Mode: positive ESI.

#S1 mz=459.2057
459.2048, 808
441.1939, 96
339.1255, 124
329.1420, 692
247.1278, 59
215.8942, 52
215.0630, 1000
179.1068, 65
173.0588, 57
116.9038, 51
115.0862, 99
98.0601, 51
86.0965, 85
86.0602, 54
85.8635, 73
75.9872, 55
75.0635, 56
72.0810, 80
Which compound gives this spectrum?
Fragments with one fitting formula: 115.0862 C5H11N2O+, 98.0601 C5H8NO+, 86.0965 C5H12N+, 86.0602 C4H8NO+, 72.0810 C4H10N+. Retention time: 506 s.

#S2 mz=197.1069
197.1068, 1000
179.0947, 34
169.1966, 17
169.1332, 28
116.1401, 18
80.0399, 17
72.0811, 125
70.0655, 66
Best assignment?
C13H13N2+; most likely C13H12N2 as [M+H]+. No structure assigned. Retention time: 506 s.

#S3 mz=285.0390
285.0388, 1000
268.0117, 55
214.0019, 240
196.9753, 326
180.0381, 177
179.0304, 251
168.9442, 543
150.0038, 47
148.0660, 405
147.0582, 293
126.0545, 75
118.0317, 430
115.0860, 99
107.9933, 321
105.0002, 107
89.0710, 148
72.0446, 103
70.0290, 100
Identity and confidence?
Tentative composition C8H17N2O3S3+. Retention time: 509 s.
Peak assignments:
  m/z 70.0290 C3H4NO+
  m/z 72.0446 C3H6NO+
  m/z 89.0710 C3H9N2O+ (loss of C5H8O2S3)
  m/z 105.0002 C3H5O2S+ (loss of C5H12N2OS2)
  m/z 107.9933 C2H6NS2+ (loss of C6H11NO3S)
  m/z 115.0860 C5H11N2O+ (loss of C3H6O2S3)
  m/z 118.0317 C4H8NOS+ (loss of C4H9NO2S2)
  m/z 126.0545 C6H8NO2+ (loss of C2H9NOS3)
  m/z 147.0582 C5H11N2OS+ (loss of C3H6O2S2)
  m/z 150.0038 C4H8NOS2+ (loss of C4H9NO2S)
  m/z 168.9442 C3H5O2S3+ (loss of C5H12N2O)
  m/z 179.0304 C5H11N2OS2+ (loss of C3H6O2S)
  m/z 196.9753 C5H9O2S3+ (loss of C3H8N2O)
  m/z 214.0019 C5H12NO2S3+ (loss of C3H5NO)
  m/z 268.0117 C8H14NO3S3+ (loss of NH3)
  m/z 285.0388 C8H17N2O3S3+ precursor

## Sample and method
Method: positive ionization, MS/MS, C18 HPLC-HRMS
Run type: pooled QC
Project: Comparative metabolomics with Metaboseek reveals functions of peroxisomal alpha-oxidation in C. elegans
Accession: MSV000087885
